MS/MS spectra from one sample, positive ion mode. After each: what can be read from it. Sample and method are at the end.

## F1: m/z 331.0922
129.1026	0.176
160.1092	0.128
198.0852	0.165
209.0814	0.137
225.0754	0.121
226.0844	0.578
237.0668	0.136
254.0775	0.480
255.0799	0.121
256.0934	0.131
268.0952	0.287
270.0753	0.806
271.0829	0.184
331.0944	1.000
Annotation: [M+H]+ of C16H14N2O6; best candidate, uncertain: COC(=O)c1c(C)nc(C)c(C(=O)O)c1-c1ccccc1[N+](=O)[O-]. Elutes at 3.1 min.

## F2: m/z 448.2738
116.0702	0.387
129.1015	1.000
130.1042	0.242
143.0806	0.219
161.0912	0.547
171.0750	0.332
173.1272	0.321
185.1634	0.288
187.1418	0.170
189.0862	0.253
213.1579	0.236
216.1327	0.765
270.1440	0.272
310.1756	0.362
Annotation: Small ions: 116.0702 C5H10NO2+. No formula scored well. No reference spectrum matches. Elutes at 3.1 min.

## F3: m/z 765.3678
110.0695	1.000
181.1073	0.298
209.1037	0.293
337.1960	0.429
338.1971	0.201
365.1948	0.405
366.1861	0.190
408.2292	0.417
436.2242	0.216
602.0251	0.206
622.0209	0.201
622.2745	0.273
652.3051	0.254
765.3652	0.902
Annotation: No formula scored well. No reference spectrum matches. Elutes at 3.2 min.

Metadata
Species: Homo sapiens
Instrument: maXis
Method: aqueous extract, maXis
Material: gastrointestinal mucosal biopsy or stool
Study: Human dataset
Keywords: Human, Gastrointestinal tract
